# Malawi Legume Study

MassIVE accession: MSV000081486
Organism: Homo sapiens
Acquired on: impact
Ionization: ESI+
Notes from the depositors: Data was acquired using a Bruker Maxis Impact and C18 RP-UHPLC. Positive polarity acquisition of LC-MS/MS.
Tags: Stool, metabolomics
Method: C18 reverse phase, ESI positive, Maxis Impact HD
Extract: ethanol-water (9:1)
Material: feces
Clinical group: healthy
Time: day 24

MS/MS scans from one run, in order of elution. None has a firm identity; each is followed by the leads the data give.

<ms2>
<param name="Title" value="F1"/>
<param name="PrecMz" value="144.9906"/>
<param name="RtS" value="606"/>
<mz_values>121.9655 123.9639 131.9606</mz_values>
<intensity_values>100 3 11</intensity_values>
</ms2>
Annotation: Likely inorganic or metal-containing ion. Confidence 0.80.

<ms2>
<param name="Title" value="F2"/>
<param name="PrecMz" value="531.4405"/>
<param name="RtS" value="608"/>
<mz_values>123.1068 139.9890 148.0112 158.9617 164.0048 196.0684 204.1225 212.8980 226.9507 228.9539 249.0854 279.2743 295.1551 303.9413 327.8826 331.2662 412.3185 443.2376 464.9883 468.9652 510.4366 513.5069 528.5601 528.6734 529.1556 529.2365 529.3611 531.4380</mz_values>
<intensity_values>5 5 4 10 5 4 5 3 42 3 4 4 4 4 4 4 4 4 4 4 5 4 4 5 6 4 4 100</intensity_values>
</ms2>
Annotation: Best ion formula, uncertain: C32H60NaO4+. Another ion of the same compound would help confirm this.

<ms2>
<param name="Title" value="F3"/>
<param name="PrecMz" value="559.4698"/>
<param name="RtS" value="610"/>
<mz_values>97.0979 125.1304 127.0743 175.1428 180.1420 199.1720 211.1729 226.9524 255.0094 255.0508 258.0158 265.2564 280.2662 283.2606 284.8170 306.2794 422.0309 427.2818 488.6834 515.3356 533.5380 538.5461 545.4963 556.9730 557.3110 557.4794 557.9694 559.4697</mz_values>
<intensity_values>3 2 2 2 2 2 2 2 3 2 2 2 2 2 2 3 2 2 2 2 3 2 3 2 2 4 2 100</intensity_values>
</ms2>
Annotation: Best ion formula, uncertain: C36H63O4+. This scan alone may not settle the call.

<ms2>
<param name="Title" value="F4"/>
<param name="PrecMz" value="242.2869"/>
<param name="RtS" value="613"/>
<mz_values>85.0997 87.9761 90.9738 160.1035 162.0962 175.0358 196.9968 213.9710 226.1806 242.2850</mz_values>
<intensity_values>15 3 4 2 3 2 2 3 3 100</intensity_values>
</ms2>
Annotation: The ion is C16H36N+. This scan alone may not settle the call.

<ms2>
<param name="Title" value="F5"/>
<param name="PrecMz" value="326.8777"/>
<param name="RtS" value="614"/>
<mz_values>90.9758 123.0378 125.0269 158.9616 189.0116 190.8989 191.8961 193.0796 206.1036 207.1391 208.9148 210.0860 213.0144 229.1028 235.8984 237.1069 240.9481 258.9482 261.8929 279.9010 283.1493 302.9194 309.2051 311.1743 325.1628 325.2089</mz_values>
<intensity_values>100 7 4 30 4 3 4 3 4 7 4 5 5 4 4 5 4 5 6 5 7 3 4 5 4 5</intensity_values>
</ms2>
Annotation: Reads as salt cluster ion (C2H6O6Cl2Na4K+). Confidence 0.97.

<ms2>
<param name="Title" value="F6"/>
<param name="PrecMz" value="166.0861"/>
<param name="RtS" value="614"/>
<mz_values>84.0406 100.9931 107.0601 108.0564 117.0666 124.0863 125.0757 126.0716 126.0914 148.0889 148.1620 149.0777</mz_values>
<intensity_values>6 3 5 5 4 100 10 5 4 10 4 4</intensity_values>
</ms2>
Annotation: Best ion formula, uncertain: C9H12NO2+. This scan alone may not settle the call.

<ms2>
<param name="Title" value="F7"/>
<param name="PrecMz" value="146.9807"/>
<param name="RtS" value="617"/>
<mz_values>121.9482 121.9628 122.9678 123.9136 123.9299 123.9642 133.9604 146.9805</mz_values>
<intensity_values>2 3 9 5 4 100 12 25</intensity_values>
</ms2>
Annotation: Likely inorganic or metal-containing ion. Confidence 0.80.

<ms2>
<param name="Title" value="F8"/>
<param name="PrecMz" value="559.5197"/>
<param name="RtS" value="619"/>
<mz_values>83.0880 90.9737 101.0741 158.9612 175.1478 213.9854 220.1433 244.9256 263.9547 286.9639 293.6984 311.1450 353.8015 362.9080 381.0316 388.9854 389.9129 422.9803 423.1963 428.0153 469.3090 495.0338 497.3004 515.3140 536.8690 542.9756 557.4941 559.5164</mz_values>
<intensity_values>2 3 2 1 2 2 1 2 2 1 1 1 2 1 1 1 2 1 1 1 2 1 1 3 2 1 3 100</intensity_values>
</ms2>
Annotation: Best ion formula, uncertain: C34H68N2NaO2+. Another ion of the same compound would help confirm this.

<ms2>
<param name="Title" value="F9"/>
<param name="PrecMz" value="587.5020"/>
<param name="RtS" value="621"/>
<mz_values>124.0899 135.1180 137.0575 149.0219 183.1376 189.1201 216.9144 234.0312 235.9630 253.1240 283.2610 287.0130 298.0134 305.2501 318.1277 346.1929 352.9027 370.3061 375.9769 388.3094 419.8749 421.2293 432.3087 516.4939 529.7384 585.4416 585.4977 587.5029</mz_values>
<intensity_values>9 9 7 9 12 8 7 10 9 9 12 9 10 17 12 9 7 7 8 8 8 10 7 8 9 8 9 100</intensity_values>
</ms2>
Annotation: Best ion formula, uncertain: C36H68NaO4+. Another ion of the same compound would help confirm this.

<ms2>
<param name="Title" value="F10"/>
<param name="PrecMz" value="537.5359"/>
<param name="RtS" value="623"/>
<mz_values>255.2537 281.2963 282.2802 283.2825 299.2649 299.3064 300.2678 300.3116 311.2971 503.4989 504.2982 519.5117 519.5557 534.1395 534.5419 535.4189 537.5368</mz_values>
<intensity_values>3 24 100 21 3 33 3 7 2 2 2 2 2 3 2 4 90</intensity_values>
<ion>"" "C18H37N2+" "C18H36NO+" "" "" "C18H39N2O+" "" "" "" "" "" "" "" "" "" "" "precursor"</ion>
</ms2>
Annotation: [M+H]+ of C34H68N2O2; a weak lead is N-[2-(hexadecanoylamino)ethyl]hexadecanamide, CCCCCCCCCCCCCCCC(=O)NCCNC(=O)CCCCCCCCCCCCCCC or something close to it. Class: Fatty Acyls. Confidence 0.66.
Candidates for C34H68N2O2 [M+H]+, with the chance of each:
N-[2-(hexadecanoylamino)ethyl]hexadecanamide, CCCCCCCCCCCCCCCC(=O)NCCNC(=O)CCCCCCCCCCCCCCC 66%
other 34%

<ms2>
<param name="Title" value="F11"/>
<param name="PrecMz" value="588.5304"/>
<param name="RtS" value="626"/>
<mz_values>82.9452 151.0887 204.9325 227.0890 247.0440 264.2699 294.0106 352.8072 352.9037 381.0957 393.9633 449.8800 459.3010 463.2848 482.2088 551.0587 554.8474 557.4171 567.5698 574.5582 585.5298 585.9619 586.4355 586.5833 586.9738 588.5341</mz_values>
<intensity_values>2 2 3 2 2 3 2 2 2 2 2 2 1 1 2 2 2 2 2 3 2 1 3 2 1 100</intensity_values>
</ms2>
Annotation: Best ion formula, uncertain: C38H70NO3+. This scan alone may not settle the call.

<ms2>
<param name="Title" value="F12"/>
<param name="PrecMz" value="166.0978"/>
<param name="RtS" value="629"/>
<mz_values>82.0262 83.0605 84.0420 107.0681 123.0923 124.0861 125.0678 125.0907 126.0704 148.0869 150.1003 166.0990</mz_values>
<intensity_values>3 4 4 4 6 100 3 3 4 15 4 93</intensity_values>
<ion>"" "" "" "" "C7H11N2+ (HNCO lost)" "C6H10N3+ (C2H2O lost)" "" "" "" "C8H10N3+ (H2O lost)" "" "precursor"</ion>
</ms2>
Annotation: Ion C8H12N3O+, likely [M+H]+ of C8H11N3O; structure open. Confidence 0.87.
Candidates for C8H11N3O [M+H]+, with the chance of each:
CC(=O)Nc1ccc(C)c(N)n1 (in silico) 8%
CC(=O)Nc1cc(C)cc(N)n1 (in silico) 4%
CC(=O)Nc1nc(N)ccc1C (in silico) 3%
other 85%
